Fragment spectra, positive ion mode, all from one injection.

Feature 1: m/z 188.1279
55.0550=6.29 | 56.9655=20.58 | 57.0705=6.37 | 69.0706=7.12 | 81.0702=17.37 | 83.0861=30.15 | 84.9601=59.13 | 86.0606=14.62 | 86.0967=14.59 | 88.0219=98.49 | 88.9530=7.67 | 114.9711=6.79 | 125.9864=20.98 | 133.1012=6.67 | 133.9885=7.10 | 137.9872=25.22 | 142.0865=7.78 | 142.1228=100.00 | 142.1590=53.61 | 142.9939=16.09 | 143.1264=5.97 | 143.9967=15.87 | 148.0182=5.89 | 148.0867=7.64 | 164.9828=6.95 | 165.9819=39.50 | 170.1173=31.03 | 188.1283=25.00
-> Ion C9H18NO3+, likely [M+H]+ of C9H17NO3; structure open. tR 5.6 min.

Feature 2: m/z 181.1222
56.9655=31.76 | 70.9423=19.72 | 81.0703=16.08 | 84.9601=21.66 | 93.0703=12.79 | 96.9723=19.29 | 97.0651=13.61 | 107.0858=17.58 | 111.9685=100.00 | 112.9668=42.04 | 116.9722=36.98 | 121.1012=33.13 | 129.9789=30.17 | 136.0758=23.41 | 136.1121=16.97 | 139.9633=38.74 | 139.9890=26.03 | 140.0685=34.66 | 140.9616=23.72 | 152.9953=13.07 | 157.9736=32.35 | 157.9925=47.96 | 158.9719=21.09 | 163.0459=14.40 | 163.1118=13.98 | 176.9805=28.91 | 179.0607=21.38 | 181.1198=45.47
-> Ion C11H17O2+, likely [M+H]+ of C11H16O2; structure open. Much of the strong signal is not assigned to this ion. tR 5.6 min.

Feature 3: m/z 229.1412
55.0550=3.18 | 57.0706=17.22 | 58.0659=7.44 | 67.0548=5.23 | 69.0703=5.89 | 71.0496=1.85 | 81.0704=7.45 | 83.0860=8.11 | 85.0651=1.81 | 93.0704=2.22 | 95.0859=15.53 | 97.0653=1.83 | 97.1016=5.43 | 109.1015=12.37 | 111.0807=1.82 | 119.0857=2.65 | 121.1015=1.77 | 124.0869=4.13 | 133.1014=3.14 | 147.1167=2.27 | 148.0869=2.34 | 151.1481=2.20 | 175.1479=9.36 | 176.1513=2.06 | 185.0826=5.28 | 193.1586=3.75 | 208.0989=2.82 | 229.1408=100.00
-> By mass alone: 148.0869 C8H10N3+, 124.0869 C6H10N3+, 58.0659 C3H8N+, 57.0706 C4H9+. tR 5.7 min.

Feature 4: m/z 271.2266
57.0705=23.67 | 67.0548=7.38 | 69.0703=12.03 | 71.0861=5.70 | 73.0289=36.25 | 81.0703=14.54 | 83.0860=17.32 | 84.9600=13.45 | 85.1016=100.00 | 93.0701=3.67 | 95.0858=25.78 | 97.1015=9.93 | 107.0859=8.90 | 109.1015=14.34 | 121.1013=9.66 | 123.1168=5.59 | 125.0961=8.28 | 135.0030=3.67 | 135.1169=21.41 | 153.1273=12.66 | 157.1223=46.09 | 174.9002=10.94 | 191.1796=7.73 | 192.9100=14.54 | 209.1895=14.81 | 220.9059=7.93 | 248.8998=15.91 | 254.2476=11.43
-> Tentative composition C16H31O3+. Confidence 0.63. tR 5.7 min.
Annotated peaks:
- 57.0705 = C4H9+
- 67.0548 = C5H7+
- 69.0703 = C5H9+
- 71.0861 = C5H11+
- 73.0289 = C3H5O2+
- 81.0703 = C6H9+
- 83.0860 = C6H11+
- 85.1016 = C6H13+
- 95.0858 = C7H11+
- 97.1015 = C7H13+
- 107.0859 = C8H11+
- 109.1015 = C8H13+
- 121.1013 = C9H13+
- 123.1168 = C9H15+
- 125.0961 = C8H13O+
- 135.1169 = C10H15+
- 153.1273 = C10H17O+
- 157.1223 = C9H17O2+
- 191.1796 = C14H23+ loss of C2H8O3
- 209.1895 = C14H25O+ loss of C2H6O2

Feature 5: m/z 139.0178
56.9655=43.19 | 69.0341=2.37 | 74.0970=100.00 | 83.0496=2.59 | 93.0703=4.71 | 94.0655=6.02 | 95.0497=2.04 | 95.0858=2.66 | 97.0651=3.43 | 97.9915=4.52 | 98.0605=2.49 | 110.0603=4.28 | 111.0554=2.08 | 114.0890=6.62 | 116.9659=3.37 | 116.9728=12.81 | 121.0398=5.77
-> No confident match or formula. tR 5.7 min.

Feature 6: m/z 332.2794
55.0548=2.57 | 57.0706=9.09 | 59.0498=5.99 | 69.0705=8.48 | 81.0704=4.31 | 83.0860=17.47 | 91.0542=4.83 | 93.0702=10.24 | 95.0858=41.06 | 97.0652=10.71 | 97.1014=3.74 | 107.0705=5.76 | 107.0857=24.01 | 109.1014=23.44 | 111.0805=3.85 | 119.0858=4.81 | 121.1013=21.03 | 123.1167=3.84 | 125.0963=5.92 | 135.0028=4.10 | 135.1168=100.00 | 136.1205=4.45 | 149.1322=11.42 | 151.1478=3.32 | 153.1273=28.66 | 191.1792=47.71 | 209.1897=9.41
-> Ion C18H38NO4+, likely [M+NH4]+ of C18H34O4; structure open. Confidence 0.89. tR 5.7 min.
Annotated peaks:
- 57.0706 = C4H9+
- 59.0498 = C3H7O+
- 69.0705 = C5H9+
- 81.0704 = C6H9+
- 83.0860 = C6H11+
- 91.0542 = C7H7+
- 93.0702 = C7H9+
- 95.0858 = C7H11+
- 97.0652 = C6H9O+
- 107.0705 = C4H11O3+
- 107.0857 = C8H11+
- 109.1014 = C8H13+
- 119.0858 = C9H11+
- 121.1013 = C9H13+
- 125.0963 = C8H13O+
- 135.1168 = C10H15+
- 149.1322 = C11H17+
- 153.1273 = C10H17O+
Ranked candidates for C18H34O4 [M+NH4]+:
- CC(C)CC(C)(C#CC(C)(CC(C)C)OCCO)OCCO 15%
- something else 85%

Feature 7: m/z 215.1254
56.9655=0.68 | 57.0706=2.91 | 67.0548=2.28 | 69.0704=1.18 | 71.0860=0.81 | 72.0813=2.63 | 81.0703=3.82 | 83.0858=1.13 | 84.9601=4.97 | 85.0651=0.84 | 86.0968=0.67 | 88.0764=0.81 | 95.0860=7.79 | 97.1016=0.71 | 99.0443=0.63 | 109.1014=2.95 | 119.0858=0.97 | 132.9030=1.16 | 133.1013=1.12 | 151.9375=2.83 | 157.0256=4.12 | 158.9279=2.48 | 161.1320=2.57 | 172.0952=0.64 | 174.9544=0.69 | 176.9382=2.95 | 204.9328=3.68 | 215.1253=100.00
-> Ion C9H20NaO4+, likely [M+Na]+ of C9H20O4; structure open. tR 5.7 min.

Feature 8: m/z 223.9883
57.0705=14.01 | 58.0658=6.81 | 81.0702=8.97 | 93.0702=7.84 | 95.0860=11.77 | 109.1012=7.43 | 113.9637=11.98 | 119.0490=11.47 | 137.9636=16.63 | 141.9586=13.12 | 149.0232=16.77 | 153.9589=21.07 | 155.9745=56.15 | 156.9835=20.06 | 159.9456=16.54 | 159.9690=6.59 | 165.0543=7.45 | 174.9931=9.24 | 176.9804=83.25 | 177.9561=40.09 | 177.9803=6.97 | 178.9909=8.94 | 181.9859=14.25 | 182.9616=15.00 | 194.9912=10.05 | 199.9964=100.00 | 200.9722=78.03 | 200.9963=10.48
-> Reads as inorganic or metal-containing ion. Confidence 0.80. tR 5.7 min.

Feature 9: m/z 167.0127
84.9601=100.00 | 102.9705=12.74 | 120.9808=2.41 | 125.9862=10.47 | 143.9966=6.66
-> Reads as calcium adduct ion (CaC5H7N2O2+). Confidence 0.89. tR 5.7 min.

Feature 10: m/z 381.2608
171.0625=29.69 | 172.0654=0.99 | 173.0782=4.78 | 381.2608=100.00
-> Tentative composition C20H38NaO5+. Confidence 0.67. tR 5.7 min.
Annotated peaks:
- 171.0625 = C6H12NaO4+
- 173.0782 = C6H14NaO4+
- 381.2608 = precursor

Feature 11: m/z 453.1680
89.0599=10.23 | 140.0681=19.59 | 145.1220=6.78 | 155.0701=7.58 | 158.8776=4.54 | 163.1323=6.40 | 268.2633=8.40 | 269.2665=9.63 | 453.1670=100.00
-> Tentative composition C24H30KO6+. This scan alone may not settle the call. tR 5.8 min.

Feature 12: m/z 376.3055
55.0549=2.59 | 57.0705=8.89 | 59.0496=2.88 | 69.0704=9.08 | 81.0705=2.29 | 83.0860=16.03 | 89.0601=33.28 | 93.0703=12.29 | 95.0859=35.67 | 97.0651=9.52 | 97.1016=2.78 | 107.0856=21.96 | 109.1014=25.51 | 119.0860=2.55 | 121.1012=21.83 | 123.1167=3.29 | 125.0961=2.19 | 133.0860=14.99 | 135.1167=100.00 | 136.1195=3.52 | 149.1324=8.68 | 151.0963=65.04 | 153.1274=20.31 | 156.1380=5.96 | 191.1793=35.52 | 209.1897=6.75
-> Ion C20H42NO5+, likely [M+NH4]+ of C20H38O5; structure open. Confidence 0.89. tR 5.8 min.
Annotated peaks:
- 57.0705 = C4H9+
- 69.0704 = C5H9+
- 83.0860 = C6H11+
- 93.0703 = C7H9+
- 95.0859 = C7H11+
- 97.0651 = C6H9O+
- 107.0856 = C8H11+
- 109.1014 = C8H13+
- 121.1012 = C9H13+
- 135.1167 = C10H15+
- 149.1324 = C11H17+
- 151.0963 = C6H15O4+
- 153.1274 = C10H17O+
- 156.1380 = C9H18NO+
- 191.1793 = C14H23+

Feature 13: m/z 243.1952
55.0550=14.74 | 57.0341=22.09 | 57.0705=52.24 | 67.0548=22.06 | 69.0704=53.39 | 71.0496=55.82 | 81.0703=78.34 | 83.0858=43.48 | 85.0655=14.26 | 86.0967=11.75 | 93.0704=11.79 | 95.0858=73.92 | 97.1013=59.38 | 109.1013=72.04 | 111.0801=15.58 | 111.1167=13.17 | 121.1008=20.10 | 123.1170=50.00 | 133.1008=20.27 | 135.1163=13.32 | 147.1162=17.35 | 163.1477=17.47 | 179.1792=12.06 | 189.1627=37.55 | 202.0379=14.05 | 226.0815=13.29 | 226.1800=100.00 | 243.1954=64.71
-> Precursor loses CH2O2 + H2O to 179.1792. By mass alone: 123.1170 C9H15+, 111.1167 C8H15+, 109.1013 C8H13+, 97.1013 C7H13+, 95.0858 C7H11+, 85.0655 C5H9O+, 83.0858 C6H11+, 81.0703 C6H9+, 71.0496 C4H7O+, 69.0704 C5H9+, 67.0548 C5H7+, 57.0705 C4H9+, 57.0341 C3H5O+, 55.0550 C4H7+. tR 5.8 min.

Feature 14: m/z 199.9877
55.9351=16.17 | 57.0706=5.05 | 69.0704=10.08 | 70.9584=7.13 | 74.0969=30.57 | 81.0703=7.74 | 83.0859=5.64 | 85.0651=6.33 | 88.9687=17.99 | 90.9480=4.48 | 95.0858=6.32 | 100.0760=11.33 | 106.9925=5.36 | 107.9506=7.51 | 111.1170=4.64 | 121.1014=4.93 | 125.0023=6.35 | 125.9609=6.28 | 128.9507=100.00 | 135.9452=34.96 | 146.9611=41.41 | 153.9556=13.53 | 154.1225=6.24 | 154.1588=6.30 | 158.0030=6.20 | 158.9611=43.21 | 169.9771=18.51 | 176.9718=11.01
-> Reads as inorganic or metal-containing ion. Confidence 0.80. tR 5.8 min.

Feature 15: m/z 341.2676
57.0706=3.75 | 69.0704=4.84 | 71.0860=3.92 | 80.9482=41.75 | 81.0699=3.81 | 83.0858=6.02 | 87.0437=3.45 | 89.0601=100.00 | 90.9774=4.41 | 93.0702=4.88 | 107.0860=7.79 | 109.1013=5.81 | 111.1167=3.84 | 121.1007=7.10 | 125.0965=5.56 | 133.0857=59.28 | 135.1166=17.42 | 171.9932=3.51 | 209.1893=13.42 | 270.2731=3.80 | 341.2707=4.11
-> Ion C20H37O4+, likely [M+H]+ of C20H36O4; structure open. Confidence 0.74. tR 5.8 min.
Annotated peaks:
- 69.0704 = C5H9+
- 83.0858 = C6H11+
- 93.0702 = C7H9+
- 107.0860 = C8H11+
- 109.1013 = C8H13+
- 121.1007 = C9H13+
- 125.0965 = C8H13O+
- 135.1166 = C10H15+
- 209.1893 = C14H25O+
- 341.2707 = precursor

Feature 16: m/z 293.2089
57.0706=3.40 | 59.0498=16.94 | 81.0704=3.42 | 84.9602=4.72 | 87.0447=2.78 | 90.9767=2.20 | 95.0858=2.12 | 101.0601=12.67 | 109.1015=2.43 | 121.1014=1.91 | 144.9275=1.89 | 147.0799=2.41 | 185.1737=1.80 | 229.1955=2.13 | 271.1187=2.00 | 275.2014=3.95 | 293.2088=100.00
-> Tentative composition C16H30NaO3+. This ion alone may not settle the call. Confidence 0.79. tR 5.8 min.
Annotated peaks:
- 57.0706 = C4H9+
- 59.0498 = C3H7O+
- 81.0704 = C6H9+
- 87.0447 = C4H7O2+
- 95.0858 = C7H11+
- 101.0601 = C5H9O2+
- 109.1015 = C8H13+
- 121.1014 = C9H13+
- 293.2088 = precursor

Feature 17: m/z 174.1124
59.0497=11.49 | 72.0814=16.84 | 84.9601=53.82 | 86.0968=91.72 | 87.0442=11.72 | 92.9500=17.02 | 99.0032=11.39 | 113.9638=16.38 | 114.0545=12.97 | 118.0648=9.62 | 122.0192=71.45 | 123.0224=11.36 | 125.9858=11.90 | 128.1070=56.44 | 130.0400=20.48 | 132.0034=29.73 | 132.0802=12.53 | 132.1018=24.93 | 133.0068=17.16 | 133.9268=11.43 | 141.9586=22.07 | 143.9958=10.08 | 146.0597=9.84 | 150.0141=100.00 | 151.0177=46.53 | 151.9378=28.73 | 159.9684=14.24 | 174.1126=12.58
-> Ion C8H16NO3+, likely [M+H]+ of C8H15NO3; structure open. tR 5.8 min.

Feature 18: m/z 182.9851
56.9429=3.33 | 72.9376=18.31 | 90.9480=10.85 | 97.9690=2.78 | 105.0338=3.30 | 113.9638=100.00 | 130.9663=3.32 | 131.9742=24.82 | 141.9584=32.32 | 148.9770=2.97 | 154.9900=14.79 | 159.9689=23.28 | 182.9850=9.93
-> Reads as inorganic or metal-containing ion. Confidence 0.80. tR 5.8 min.

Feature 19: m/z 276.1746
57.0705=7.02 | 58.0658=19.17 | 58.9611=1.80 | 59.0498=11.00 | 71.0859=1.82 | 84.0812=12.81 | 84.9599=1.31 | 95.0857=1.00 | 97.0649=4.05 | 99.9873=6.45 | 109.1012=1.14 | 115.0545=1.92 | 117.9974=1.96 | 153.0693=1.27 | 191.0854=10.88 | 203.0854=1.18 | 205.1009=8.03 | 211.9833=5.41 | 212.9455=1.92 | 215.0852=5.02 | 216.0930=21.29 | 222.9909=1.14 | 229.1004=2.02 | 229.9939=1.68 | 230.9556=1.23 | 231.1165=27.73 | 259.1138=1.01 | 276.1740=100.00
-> [M+H]+ of C20H21N, probably cyclobenzaprine, CN(C)CCC=C1c2ccccc2C=Cc2ccccc21. Class: Dibenzocycloheptenes. Confidence 0.72. tR 5.9 min.
Annotated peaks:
- 57.0705 = C4H9+
- 58.0658 = C3H8N+ dimethyliminium
- 71.0859 = C5H11+
- 84.0812 = C5H10N+
- 109.1012 = C8H13+
- 115.0545 = C9H7+
- 153.0693 = C12H9+
- 191.0854 = C15H11+ loss of C5H11N
- 203.0854 = C16H11+ (piece *C=C1c2ccccc2C=Cc2ccccc21)
- 205.1009 = C16H13+ (piece *C=C1c2ccccc2C=Cc2ccccc21)
- 216.0930 = C17H12+•
- 231.1165 = C18H15+ loss of C2H7N
- 276.1740 = precursor
Ranked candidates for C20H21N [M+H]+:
- cyclobenzaprine, CN(C)CCC=C1c2ccccc2C=Cc2ccccc21 72%
- something else 28%

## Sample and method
MS platform: Q Exactive
Sample: run type: standard; method: C18 positive ESI Q Exactive Plus
Dataset: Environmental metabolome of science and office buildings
